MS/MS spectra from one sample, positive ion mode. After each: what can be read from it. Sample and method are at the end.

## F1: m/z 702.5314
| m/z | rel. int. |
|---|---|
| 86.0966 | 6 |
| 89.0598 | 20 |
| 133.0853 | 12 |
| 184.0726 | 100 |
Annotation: By mass alone: 133.0853 C6H13O3+, 89.0598 C4H9O2+, 86.0966 C5H12N+. Often a marker: 89.0598 (polyethylene glycol unit); isomers are possible. tR 23.0 min.

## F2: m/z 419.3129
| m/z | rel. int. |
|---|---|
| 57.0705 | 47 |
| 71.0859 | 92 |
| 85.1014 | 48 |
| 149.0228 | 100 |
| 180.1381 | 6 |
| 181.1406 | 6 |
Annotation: Candidate ion formulas, none certain: C26H43O4+ 0.84. Top candidate: [M+H]+ of C26H42O4. Under C26H43O4+: fragment formulas: 149.0228 C8H5O3+, 85.1014 C6H13+, 71.0859 C5H11+, 57.0705 C4H9+. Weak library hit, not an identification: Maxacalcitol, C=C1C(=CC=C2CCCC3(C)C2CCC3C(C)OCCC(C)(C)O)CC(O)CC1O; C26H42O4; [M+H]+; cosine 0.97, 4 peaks. tR 23.0 min.

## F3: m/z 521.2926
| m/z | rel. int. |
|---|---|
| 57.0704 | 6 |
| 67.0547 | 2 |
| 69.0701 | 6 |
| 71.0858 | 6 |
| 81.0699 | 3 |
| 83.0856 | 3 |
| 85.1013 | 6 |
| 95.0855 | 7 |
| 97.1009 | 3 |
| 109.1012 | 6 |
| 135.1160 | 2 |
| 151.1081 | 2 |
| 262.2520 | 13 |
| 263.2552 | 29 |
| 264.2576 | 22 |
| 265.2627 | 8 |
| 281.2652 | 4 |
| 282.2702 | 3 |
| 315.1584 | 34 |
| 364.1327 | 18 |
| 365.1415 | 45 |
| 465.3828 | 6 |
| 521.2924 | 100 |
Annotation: By mass alone: 109.1012 C8H13+, 97.1009 C7H13+, 95.0855 C7H11+, 85.1013 C6H13+, 83.0856 C6H11+, 81.0699 C6H9+, 71.0858 C5H11+, 69.0701 C5H9+. tR 23.0 min.

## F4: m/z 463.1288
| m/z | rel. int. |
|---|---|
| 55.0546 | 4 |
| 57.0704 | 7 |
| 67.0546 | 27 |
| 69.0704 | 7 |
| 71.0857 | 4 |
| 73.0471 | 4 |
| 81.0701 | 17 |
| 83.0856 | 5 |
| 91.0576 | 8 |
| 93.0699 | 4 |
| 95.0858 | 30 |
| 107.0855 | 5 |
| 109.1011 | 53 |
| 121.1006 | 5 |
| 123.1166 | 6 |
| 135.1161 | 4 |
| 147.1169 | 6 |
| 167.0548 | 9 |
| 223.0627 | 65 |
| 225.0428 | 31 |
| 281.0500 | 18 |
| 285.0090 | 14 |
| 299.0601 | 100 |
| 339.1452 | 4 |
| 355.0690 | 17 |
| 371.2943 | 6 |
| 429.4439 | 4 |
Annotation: By mass alone: 147.1169 C11H15+, 123.1166 C9H15+, 121.1006 C9H13+, 109.1011 C8H13+, 107.0855 C8H11+, 95.0858 C7H11+, 83.0856 C6H11+, 81.0701 C6H9+. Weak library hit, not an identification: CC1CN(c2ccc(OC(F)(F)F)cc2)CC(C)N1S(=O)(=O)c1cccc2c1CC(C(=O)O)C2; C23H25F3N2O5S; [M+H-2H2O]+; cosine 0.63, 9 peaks. tR 23.0 min.

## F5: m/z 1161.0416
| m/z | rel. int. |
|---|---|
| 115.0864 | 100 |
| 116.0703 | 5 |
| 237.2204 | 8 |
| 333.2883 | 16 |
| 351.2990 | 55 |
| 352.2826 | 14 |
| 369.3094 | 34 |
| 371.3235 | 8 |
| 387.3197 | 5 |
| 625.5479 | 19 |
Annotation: By mass alone: 116.0703 C5H10NO2+, 115.0864 C5H11N2O+. tR 23.2 min.

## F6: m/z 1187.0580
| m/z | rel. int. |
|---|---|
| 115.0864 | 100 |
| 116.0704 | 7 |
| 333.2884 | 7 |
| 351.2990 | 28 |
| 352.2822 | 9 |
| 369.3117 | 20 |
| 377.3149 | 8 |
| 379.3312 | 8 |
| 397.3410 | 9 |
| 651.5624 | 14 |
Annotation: By mass alone: 116.0704 C5H10NO2+, 115.0864 C5H11N2O+. tR 23.2 min.

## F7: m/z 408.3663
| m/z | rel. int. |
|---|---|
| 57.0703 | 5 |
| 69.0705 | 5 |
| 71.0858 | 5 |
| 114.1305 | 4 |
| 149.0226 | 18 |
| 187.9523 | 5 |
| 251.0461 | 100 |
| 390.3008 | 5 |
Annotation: By mass alone: 149.0226 C8H5O3+, 71.0858 C5H11+. Often a marker: 149.0226 (phthalate); isomers are possible. tR 23.2 min.

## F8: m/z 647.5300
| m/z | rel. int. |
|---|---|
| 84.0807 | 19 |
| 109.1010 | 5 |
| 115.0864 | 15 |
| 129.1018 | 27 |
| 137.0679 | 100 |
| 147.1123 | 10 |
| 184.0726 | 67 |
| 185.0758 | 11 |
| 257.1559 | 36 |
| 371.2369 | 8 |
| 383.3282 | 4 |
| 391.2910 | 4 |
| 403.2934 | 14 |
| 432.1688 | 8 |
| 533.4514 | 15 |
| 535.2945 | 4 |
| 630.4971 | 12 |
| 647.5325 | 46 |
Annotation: By mass alone: 147.1123 C6H15N2O2+, 129.1018 C6H13N2O+, 115.0864 C5H11N2O+, 84.0807 C5H10N+. Often a marker: 84.0807 (lysine or pipecolate immonium); isomers are possible. tR 23.2 min.

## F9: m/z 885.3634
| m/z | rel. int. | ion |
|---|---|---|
| 83.0493 | 6 | C5H7O+ |
| 91.0544 | 23 | C7H7+ |
| 119.0852 | 100 | C9H11+ |
| 377.0532 | 9 | C14H19O8P2+ |
| 571.1603 | 18 |  |
| 611.1886 | 9 | C39H33O3P2+ |
| 649.2075 | 20 |  |
| 689.2392 | 30 | C38H43O8P2+ loss of C15H16 |
| 729.2726 | 12 | C41H47O8P2+ loss of C12H12 |
| 767.2800 | 6 | C51H45O3P2+ loss of C2H14O5 |
| 807.3128 | 8 |  |
Annotation: Tentatively CC(C)(c1ccccc1)c1ccc(OP2(=O)OCC3(CO2)COP(=O)(Oc2ccc(C(C)(C)c4ccccc4)cc2C(C)(C)c2ccccc2)OC3)c(C(C)(C)c2ccccc2)c1 (C53H58O8P2, [M+H]+). tR 23.2 min.
Structure candidates for C53H58O8P2 [M+H]+, most likely first: CC(C)(c1ccccc1)c1ccc(OP2(=O)OCC3(CO2)COP(=O)(Oc2ccc(C(C)(C)c4ccccc4)cc2C(C)(C)c2ccccc2)OC3)c(C(C)(C)c2ccccc2)c1: 57%; not listed: 43%

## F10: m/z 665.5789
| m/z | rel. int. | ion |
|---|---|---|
| 70.0655 | 36 | C4H8N+ |
| 84.0809 | 20 | C5H10N+ |
| 115.0863 | 100 | C5H11N2O+ |
| 116.0704 | 15 | C5H10NO2+ |
| 129.1018 | 64 | C6H13N2O+ |
| 147.1120 | 9 | C6H15N2O2+ |
| 237.2205 | 9 | C16H29O+ |
| 333.2878 | 8 |  |
| 347.3038 | 8 | C22H39N2O+ |
| 351.2988 | 21 | C21H39N2O2+ |
| 352.2825 | 19 |  |
| 365.3145 | 14 | C22H41N2O2+ |
| 369.3092 | 10 | C21H41N2O3+ |
| 383.3251 | 23 | C22H43N2O3+ |
| 401.3362 | 9 | C22H45N2O4+ |
| 411.3565 | 5 | C24H47N2O3+ |
| 665.5786 | 17 | C40H77N2O5+ (precursor) |
Annotation: Ion C40H77N2O5+, likely [M+H]+ of C40H76N2O5; structure open. tR 23.3 min.
Structure candidates for C40H76N2O5 [M+H]+, most likely first: CCCCCCCCC=CCCCCCCCC(=O)OC(CCCCCCCC)CCCCCCCC(=O)NC(CCCN)C(=O)O: 7%; CCCCCCCCCCCCCC(CC(=O)NC(CCCN)C(=O)O)OC(=O)CCCCCCCCCC1CC1CCCCCC: 6%; CCCCCCCCC=CCCCCCCCC(=O)OC(CCCCCCCCCCCCCC)CC(=O)NC(CCCN)C(=O)O (in silico): 6%; not listed: 81%

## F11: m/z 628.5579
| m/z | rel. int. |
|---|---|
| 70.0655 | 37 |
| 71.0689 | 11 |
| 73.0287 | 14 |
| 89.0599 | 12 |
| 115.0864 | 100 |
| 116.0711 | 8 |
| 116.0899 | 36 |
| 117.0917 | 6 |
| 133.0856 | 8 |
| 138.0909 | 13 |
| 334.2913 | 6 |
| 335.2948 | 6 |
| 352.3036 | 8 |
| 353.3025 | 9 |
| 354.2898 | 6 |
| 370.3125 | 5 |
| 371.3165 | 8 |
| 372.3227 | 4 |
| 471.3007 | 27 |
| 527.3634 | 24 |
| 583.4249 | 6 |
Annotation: By mass alone: 138.0909 C8H12NO+, 133.0856 C6H13O3+, 115.0864 C5H11N2O+, 89.0599 C4H9O2+, 73.0287 C3H5O2+. tR 23.3 min.

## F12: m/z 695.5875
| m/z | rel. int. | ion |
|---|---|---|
| 70.0656 | 20 | C4H8N+ |
| 115.0865 | 100 | C5H11N2O+ |
| 379.3309 | 13 | C23H43N2O2+ |
| 380.3151 | 7 | C23H42NO3+ |
| 512.3420 | 10 |  |
Annotation: Best ion formula, uncertain: C41H79N2O6+. tR 23.3 min.

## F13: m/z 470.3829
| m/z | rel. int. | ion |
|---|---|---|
| 72.0449 | 4 | C3H6NO+ |
| 79.0546 | 5 | C6H7+ |
| 81.0701 | 7 | C6H9+ |
| 82.0654 | 5 | C5H8N+ |
| 83.0856 | 5 | C6H11+ |
| 94.0651 | 29 | C6H8N+ |
| 95.0734 | 4 |  |
| 95.0857 | 6 | C7H11+ |
| 108.0806 | 5 | C7H10N+ |
| 109.1013 | 5 | C8H13+ |
| 119.0859 | 4 | C9H11+ |
| 121.1010 | 4 | C9H13+ |
| 138.1272 | 23 | C9H16N+ |
| 150.1275 | 5 | C10H16N+ |
| 151.1353 | 34 |  |
| 168.1384 | 5 | C10H18NO+ |
| 178.1229 | 4 | C11H16NO+ |
| 180.1377 | 72 | C11H18NO+ |
| 196.1327 | 21 | C11H18NO2+ |
| 198.1479 | 7 | C11H20NO2+ |
| 214.1434 | 49 | C11H20NO3+ |
| 256.2629 | 16 | C16H34NO+ |
| 305.8096 | 4 |  |
| 332.2940 | 6 |  |
| 370.3539 | 7 |  |
| 418.3659 | 100 |  |
| 436.3773 | 21 |  |
Annotation: Best ion formula, uncertain: C27H52NO5+. tR 23.4 min.

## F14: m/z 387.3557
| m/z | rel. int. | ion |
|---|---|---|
| 70.0654 | 4 | C4H8N+ |
| 74.0968 | 100 | C4H12N+ |
| 115.0865 | 17 | C5H11N2O+ |
| 219.9899 | 11 |  |
Annotation: Best ion formula, uncertain: C22H47N2O3+. tR 23.4 min.

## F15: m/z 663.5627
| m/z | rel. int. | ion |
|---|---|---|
| 70.0655 | 32 | C4H8N+ |
| 81.0702 | 4 | C6H9+ |
| 95.0856 | 4 | C7H11+ |
| 115.0865 | 100 | C5H11N2O+ |
| 116.0705 | 8 | C5H10NO2+ |
| 184.0729 | 9 |  |
| 331.2731 | 8 | C21H35N2O+ |
| 349.2838 | 17 | C21H37N2O2+ |
| 350.2672 | 9 | C21H36NO3+ |
| 367.2937 | 11 | C21H39N2O3+ |
| 439.2034 | 9 |  |
| 495.2645 | 32 |  |
| 551.3275 | 9 |  |
Annotation: Tentatively CCCCCCC=CC(CCCCCCC(=O)NC(CCCN)C(=O)O)OC(=O)CCCCCCCC=CCCCCCCCCC or a related isomer (C40H74N2O5, [M+H]+). tR 23.4 min.
Structure candidates for C40H74N2O5 [M+H]+, most likely first: CCCCCCC=CC(CCCCCCC(=O)NC(CCCN)C(=O)O)OC(=O)CCCCCCCC=CCCCCCCCCC: 41%; CCCC=CCC=CCCCCCCCC(=O)OC(CCCCCCCCCC)CCCCCCCC(=O)NC(CCCN)C(=O)O: 3%; CCCCCCC=CCC=CCCCCCCCCCC(=O)OC(CCCCCC)CCCCCCC(=O)NC(CCCN)C(=O)O: 3%; not listed: 53%

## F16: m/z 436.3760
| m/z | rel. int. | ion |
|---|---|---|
| 168.1376 | 20 | C10H18NO+ |
| 180.1375 | 100 | C11H18NO+ |
| 198.1479 | 9 | C11H20NO2+ |
| 418.3660 | 28 | C27H48NO2+ loss of H2O |
Annotation: Best ion formula, uncertain: C27H50NO3+. tR 23.4 min.

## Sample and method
Species: Polaribacter porphyrae
Instrument: Q Exactive Plus
Study design: Metabolite extracts of marine bacterial isolates from the Wadden Sea were submitted as reference data for microbeMASST. Each run is a different bacterial isolate, with no treatment comparison.
Preparation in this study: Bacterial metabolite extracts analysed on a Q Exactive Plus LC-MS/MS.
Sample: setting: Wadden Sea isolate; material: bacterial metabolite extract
Data set: microbeMASST submission MPI Bremen
